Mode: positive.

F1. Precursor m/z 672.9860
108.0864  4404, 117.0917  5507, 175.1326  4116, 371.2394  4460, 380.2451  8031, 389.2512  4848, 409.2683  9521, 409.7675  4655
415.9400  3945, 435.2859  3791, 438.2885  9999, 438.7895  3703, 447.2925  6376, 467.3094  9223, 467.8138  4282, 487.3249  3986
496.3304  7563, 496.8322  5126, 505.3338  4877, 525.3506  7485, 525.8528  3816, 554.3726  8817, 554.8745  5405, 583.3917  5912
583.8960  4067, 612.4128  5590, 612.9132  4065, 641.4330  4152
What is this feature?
By mass alone: 117.0917 C6H13O2+. Observed at 11.1 min.

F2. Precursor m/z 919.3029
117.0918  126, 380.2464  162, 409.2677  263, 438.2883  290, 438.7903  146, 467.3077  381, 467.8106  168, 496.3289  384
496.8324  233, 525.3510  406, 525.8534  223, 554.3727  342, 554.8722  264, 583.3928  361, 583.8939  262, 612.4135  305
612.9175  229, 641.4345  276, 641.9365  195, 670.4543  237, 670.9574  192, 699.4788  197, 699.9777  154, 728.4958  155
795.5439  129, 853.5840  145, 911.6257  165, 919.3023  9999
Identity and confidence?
By mass alone: 117.0918 C6H13O2+. Observed at 12.2 min.

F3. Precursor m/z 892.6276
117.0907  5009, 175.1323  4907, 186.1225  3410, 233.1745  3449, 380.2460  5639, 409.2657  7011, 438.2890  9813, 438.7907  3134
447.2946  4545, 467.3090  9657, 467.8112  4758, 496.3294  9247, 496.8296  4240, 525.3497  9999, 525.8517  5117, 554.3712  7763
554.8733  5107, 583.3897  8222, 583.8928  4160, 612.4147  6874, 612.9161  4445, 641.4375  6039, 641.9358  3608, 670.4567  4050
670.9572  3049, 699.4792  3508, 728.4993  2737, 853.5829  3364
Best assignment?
Not annotated. Observed at 11.9 min.

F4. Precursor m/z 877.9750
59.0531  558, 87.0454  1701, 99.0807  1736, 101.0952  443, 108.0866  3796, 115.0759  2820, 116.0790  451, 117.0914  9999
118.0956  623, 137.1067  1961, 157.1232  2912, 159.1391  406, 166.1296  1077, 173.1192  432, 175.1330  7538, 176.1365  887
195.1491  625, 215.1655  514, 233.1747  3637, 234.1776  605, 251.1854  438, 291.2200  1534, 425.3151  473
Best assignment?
By mass alone: 157.1232 C9H17O2+, 115.0759 C6H11O2+. Observed at 11.1 min.

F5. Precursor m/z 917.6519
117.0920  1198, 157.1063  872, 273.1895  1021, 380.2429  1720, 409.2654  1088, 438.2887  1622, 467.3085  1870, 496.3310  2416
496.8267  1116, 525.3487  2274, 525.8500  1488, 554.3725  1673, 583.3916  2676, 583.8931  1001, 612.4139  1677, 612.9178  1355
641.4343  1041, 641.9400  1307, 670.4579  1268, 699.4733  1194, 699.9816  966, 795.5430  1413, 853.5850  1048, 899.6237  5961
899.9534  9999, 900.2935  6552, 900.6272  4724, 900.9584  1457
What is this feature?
Losses from the precursor: NH3 to 900.6272. By mass alone: 117.0920 C6H13O2+. Observed at 11.5 min.

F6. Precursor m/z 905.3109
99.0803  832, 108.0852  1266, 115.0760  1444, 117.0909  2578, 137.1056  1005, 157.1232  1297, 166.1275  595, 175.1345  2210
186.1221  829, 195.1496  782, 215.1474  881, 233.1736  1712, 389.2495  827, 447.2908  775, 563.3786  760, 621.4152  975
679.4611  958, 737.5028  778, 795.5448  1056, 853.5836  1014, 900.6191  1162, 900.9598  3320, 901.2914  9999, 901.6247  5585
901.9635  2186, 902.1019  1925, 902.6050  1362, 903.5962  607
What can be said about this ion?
By mass alone: 157.1232 C9H17O2+, 115.0760 C6H11O2+. Observed at 11.1 min.

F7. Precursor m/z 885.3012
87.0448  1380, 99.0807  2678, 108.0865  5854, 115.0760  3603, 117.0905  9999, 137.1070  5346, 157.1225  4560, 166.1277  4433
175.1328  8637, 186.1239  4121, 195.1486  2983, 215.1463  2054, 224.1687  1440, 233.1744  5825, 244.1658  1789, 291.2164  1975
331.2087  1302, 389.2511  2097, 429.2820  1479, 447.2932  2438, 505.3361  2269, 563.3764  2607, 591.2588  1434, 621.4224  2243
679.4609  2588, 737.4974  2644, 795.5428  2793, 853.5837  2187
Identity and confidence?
By mass alone: 137.1070 C8H13N2+, 115.0760 C6H11O2+, 87.0448 C4H7O2+. Observed at 11.4 min.

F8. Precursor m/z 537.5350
281.2953  1499 [C18H37N2+], 282.2795  9999 [C18H36NO+], 283.2820  1725, 299.3062  2541 [C18H39N2O+], 300.3084  531
What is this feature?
Tentatively N-[2-(hexadecanoylamino)ethyl]hexadecanamide, CCCCCCCCCCCCCCCC(=O)NCCNC(=O)CCCCCCCCCCCCCCC or a related isomer (C34H68N2O2, [M+H]+). Observed at 11.9 min.
Possible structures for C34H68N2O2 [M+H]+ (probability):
  N-[2-(hexadecanoylamino)ethyl]hexadecanamide, CCCCCCCCCCCCCCCC(=O)NCCNC(=O)CCCCCCCCCCCCCCC 68%
  something else 32%

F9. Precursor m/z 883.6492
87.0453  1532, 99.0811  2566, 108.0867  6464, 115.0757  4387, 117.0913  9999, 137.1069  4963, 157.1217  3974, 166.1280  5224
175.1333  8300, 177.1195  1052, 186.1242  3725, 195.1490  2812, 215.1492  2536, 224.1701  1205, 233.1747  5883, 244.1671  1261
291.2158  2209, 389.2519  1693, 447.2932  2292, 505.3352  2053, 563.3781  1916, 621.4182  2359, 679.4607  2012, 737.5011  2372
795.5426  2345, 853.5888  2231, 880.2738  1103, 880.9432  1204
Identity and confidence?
By mass alone: 137.1069 C8H13N2+, 99.0811 C6H11O+, 87.0453 C4H7O2+. Observed at 11.1 min.

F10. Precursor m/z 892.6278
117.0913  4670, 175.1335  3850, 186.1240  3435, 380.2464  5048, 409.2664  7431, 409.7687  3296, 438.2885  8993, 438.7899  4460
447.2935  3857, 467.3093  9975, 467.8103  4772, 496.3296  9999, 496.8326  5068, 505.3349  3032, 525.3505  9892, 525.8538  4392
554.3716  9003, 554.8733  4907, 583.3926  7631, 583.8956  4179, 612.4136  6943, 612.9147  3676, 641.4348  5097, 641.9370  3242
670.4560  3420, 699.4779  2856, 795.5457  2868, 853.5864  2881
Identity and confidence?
Not annotated. Observed at 11.4 min.

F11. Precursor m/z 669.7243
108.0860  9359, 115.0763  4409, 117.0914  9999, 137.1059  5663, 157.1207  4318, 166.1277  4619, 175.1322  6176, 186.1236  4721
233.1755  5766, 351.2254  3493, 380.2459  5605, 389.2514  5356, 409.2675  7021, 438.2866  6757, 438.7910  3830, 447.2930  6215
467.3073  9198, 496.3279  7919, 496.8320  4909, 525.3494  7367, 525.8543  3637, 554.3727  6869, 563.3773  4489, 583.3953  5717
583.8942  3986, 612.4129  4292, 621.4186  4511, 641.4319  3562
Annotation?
By mass alone: 115.0763 C6H11O2+. Observed at 11.3 min.

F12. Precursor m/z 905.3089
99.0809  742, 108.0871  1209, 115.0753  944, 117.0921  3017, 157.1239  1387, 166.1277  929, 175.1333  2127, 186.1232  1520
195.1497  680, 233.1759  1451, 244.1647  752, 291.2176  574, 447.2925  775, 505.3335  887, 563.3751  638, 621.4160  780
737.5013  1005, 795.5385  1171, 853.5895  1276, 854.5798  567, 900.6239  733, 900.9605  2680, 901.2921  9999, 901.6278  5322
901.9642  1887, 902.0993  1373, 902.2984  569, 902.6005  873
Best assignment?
By mass alone: 117.0921 C6H13O2+, 99.0809 C6H11O+. Observed at 11.2 min.

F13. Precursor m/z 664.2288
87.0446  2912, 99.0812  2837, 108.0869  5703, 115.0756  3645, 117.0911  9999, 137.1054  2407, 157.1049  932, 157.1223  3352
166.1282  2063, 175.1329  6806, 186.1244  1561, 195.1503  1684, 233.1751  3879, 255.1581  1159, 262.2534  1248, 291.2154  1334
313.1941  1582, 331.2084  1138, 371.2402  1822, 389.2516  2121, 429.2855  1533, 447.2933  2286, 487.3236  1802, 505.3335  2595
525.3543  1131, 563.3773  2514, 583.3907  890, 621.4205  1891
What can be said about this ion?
By mass alone: 99.0812 C6H11O+, 87.0446 C4H7O2+. Observed at 11.1 min.

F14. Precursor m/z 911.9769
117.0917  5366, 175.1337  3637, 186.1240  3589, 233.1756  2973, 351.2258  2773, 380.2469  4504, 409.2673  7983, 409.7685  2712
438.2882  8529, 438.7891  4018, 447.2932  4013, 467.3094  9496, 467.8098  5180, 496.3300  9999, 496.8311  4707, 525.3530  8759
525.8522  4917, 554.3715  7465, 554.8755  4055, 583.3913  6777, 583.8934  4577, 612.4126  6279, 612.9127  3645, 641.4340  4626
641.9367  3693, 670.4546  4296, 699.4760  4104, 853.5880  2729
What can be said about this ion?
By mass alone: 117.0917 C6H13O2+. Observed at 13.1 min.

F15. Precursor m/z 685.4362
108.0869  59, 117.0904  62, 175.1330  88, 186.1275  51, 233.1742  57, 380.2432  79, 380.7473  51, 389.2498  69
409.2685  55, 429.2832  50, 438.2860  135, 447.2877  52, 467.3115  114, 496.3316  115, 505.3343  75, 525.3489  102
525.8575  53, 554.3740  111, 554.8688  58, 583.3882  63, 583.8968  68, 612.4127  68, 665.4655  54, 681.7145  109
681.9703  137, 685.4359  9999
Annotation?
Composition C42H63NaO4P+; not identified further. This ion alone may not settle the call. Observed at 11.8 min.

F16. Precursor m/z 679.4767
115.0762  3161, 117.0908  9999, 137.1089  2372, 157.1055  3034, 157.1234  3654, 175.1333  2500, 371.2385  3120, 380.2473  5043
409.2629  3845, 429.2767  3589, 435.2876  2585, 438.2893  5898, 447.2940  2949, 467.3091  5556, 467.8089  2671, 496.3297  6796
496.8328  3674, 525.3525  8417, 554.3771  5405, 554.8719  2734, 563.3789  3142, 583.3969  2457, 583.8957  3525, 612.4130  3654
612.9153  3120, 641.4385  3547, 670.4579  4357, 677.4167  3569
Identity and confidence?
By mass alone: 157.1234 C9H17O2+, 115.0762 C6H11O2+. Observed at 12.1 min.

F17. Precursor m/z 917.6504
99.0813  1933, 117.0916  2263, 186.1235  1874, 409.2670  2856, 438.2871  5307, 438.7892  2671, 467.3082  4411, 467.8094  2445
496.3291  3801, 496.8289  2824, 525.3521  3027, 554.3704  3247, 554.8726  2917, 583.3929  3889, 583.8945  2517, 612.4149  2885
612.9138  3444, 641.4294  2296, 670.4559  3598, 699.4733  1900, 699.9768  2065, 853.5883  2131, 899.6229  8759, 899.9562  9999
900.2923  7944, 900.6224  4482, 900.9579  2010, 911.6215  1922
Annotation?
Losses from the precursor: NH3 to 900.6224. By mass alone: 117.0916 C6H13O2+, 99.0813 C6H11O+. Observed at 11.6 min.

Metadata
Source given for the study: food fermentation metagenome
Instrument: maXis
Preparation in this study: Standard ethanol extraction; C18 reversed-phase UHPLC, Bruker maXis Impact QTOF, positive polarity LC-MS/MS.
Study design: Untargeted metabolomics survey of fermented liquids, beverages and infant formulas from the Global FoodOmics project, extracted with ethanol. The runs cover many different food types with no treatment design; blanks and standard mixes are included.
Run details: food category: beverage_nondairy_fermented_tea_unflavored; material: kombucha, homemade; extract: ethanol; method: C18 RP-UHPLC, positive polarity, maXis Impact
Dataset: GFOP - Food - Plate18 fermentedLQ
Keywords: Global FoodOmics, GFOP, food, fermented, liquid, beverage
